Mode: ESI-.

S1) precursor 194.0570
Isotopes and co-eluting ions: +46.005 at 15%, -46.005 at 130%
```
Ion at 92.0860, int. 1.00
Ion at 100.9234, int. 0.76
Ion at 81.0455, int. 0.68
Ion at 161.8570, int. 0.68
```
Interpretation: Tentative composition C8H8N3O3-. Some main peaks are unassigned, so the spectrum may be mixed. Retention 6.8 min. CE 40.

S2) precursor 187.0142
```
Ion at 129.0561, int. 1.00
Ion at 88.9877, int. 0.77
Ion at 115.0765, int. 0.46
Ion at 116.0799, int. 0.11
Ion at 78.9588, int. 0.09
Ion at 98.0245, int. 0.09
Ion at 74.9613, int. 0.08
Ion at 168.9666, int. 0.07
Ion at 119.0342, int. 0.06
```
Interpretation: Not annotated. The spectrum may be mixed. Retention 6.8 min. CE 40.

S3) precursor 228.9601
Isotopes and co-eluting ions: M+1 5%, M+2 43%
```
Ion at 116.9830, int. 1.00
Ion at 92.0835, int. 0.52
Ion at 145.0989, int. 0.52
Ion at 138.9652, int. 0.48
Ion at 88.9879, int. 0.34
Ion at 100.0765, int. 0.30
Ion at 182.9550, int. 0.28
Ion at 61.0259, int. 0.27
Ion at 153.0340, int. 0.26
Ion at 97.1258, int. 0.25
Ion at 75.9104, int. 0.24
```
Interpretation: Neutral losses: CH2O2 to 182.9550. Retention 6.8 min. CE 40.

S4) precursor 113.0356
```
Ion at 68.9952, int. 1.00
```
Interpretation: Tentative composition C4H5N2O2-. This scan alone may not settle the call. Some main peaks are unassigned, so the spectrum may be mixed. The spectrum may be mixed. Retention 6.8 min. CE 40.

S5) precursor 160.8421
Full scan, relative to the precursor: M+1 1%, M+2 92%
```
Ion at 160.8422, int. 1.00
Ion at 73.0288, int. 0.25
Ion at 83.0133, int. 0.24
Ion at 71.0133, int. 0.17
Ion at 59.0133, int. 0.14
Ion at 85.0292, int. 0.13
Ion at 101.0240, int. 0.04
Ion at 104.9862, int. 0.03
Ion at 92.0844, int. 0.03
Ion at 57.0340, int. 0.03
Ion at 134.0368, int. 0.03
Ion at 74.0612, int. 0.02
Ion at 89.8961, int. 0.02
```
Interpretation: No annotation. Retention 6.8 min. CE 40.

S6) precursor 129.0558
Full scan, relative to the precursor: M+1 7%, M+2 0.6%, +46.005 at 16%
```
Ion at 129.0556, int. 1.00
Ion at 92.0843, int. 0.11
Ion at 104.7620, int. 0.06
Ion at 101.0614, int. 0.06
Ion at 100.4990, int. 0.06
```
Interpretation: Ion formula C6H9O3-; adduct and structure open. Another ion of the same compound would help confirm this. Retention 6.9 min. CE 40.

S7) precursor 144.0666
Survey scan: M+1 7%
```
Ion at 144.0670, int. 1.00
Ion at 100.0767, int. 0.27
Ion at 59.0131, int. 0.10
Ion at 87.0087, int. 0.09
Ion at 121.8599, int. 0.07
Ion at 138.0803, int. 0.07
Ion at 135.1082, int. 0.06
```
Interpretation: Ion C6H10NO3-, likely [M-H]- of C6H11NO3; structure open. Retention 6.8 min. CE 40.
Structure candidates for C6H11NO3 [M-H]-, most likely first: 4-amino-2-oxohexanoic acid, CCC(N)CC(=O)C(=O)O, p=0.21; other, p=0.79
Annotated peaks: 144.0670 = C6H10NO3- (precursor); 100.0767 = C5H10NO- (CO2 lost); 87.0087 = C3H3O3- (C3H7N lost); 59.0131 = C2H3O2- (C4H7NO lost)

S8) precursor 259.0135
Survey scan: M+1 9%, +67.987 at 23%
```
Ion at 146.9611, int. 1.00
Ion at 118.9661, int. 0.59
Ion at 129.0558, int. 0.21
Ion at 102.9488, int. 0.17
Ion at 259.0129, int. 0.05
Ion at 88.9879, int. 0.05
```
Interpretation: Likely inorganic or metal-containing ion. Retention 6.9 min. CE 40.

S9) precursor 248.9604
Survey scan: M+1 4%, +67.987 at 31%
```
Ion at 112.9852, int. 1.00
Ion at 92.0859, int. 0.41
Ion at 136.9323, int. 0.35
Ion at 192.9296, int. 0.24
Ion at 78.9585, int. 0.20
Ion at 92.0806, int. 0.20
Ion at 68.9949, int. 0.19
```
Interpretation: Likely inorganic or metal-containing ion. Retention 6.8 min. CE 40.

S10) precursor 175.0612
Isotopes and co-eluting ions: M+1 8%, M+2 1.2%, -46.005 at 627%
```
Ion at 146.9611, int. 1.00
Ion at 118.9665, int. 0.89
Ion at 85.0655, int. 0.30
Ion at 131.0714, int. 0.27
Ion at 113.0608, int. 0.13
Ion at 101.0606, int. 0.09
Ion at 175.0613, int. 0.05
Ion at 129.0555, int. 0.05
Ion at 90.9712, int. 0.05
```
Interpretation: Ion formula C7H11O5-; adduct and structure open. Some main peaks are unassigned, so the spectrum may be mixed. Retention 6.9 min. CE 40.

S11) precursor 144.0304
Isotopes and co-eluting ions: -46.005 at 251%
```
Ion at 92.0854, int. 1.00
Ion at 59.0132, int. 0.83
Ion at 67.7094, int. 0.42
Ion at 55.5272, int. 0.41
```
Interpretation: Ion formula C5H6NO4-; adduct and structure open. This scan alone may not settle the call. Some main peaks are unassigned, so the spectrum may be mixed. Retention 6.9 min. CE 40.

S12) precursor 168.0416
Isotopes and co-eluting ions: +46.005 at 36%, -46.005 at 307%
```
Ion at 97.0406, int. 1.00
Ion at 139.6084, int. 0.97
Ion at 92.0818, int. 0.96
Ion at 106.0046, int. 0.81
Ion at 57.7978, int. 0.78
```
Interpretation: Tentative composition C6H6N3O3-. Some main peaks are unassigned, so the spectrum may be mixed. Retention 6.9 min. CE 40.

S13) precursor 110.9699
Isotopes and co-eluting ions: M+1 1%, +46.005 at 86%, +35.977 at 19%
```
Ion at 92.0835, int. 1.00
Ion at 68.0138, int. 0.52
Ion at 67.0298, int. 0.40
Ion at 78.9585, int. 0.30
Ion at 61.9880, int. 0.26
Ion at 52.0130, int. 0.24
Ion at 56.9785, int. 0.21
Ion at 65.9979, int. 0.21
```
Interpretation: No annotation. Retention 6.9 min. CE 40.

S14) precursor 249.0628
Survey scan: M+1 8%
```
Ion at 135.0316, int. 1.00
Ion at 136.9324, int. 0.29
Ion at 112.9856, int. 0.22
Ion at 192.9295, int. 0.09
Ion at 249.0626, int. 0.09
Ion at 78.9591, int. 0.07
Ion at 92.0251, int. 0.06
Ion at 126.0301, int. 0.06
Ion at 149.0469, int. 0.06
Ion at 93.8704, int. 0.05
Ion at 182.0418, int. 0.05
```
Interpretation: Tentative formulas, best first: C10H9N4O4- (40% of fragment height). Top candidate: [M-H]- of C10H10N4O4. If C10H9N4O4-: fragments: 149.0469 C6H5N4O-, 135.0316 C5H3N4O-, 126.0301 C4H4N3O2-, 92.0251 C4H2N3-. Retention 6.9 min. CE 40.

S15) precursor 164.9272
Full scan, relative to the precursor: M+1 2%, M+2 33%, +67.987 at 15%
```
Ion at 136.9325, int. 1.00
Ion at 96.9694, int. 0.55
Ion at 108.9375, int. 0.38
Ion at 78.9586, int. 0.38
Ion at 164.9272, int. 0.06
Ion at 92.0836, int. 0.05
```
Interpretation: Likely inorganic or metal-containing ion. Retention 6.8 min. CE 40.

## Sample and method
Sample origin: Canis lupus familiaris
Instrument: Thermo Q Exactive Orbitrap
Preparation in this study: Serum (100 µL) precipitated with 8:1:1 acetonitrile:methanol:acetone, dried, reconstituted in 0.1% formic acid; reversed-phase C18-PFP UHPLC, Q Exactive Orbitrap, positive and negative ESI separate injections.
Material: serum
This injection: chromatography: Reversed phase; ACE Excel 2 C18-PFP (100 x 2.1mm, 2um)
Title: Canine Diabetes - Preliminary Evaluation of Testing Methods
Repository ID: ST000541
